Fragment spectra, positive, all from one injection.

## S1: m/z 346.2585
- large, 33-100%: 95.086 [C7H11+] 107.086 [C8H11+] 125.097 [C8H13O+] 193.159 211.170 [C13H23O2+] 268.133 275.201 [C18H27O2+ loss of H9NO3] 286.144 293.211 [C18H29O3+ loss of 2 H2O + NH3] 311.222 [C18H31O4+ loss of H2O + NH3]
Annotation: C18H36NO5+; most likely C18H32O5 as [M+NH4]+. No structure assigned. (p = 0.86). RT 210 s.

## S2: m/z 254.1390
- large, 33-100%: 167.086 191.107 [C12H15O2+ loss of CH5NO2] 219.102 [C13H15O3+ loss of H2O + NH3] 254.139 [C13H20NO4+ precursor]
- medium, 8-33%: 145.102 [C11H13+] 163.076 [C10H11O2+ loss of C3H9NO2] 220.105
- small, 0-8%: 125.060 [C7H9O2+] 173.097 [C12H13O+ loss of CH7NO3] 192.110
Annotation: The ion is C13H20NO4+. Likely class: Phenylpropanoic acids. (p = 1.00). RT 211 s.

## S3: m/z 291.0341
- large, 33-100%: 145.065 [C10H9O+] 158.976 [C7H5Cl2+]
- medium, 8-33%: 107.049 [C7H7O+] 160.973 274.217 291.034 [C16H13Cl2O+ precursor]
- small, 0-8%: 159.980 173.133 191.143 209.154
Annotation: C16H13Cl2O+; most likely C16H12Cl2O as [M+H]+. No structure assigned. (p = 0.73). RT 212 s.

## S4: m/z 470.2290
- large, 33-100%: 345.145 [C18H21N2O5+]
- medium, 8-33%: 346.148 429.261
- small, 0-8%: 180.102 [C10H14NO2+] 215.128 430.266 470.229 [C25H32N3O6+ precursor]
Annotation: Tentative composition C25H32N3O6+. Another ion of the same compound would help confirm this. (p = 0.58). RT 213 s.

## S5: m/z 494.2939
- large, 33-100%: 396.326 [C27H42NO+ loss of H2O4S] 414.337 [C27H44NO2+ loss of SO3] 415.340
- medium, 8-33%: 99.044 [C5H7O2+] 247.170 [C16H23O2+] 397.330 398.342 [C27H44NO+ loss of O4S] 416.353 479.264 494.295 [C27H44NO5S+ precursor]
Annotation: C27H44NO5S+; most likely C27H43NO5S as [M+H]+. No structure assigned. (p = 0.80). RT 213 s.

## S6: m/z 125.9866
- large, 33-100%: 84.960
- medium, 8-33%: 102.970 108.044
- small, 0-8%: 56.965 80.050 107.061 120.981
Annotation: Reads as calcium adduct ion (CaC3H4NO2+). (p = 0.65). RT 215 s.

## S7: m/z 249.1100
- large, 33-100%: 249.110 [C12H18NaO4+ precursor]
- medium, 8-33%: 202.123 231.141
- small, 0-8%: 99.044 [C5H7O2+] 104.053 107.086 [C8H11+] 123.117 [C9H15+] 147.117 [C11H15+] 150.059 203.127
Annotation: C12H18NaO4+; most likely C12H18O4 as [M+Na]+. No structure assigned. This scan alone may not settle the call. (p = 0.75). RT 215 s.

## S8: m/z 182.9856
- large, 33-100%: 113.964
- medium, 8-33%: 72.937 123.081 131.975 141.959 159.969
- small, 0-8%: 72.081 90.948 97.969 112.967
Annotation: Reads as inorganic or metal-containing ion. (p = 0.80). RT 216 s.

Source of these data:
Sample origin: Homo sapiens
Acquired on: Q Exactive
Study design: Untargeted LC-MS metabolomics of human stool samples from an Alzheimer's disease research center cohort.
Run details: material: stool
Title: U19 Stanford ADRC Samples
Tags: metabolomics, stool samples
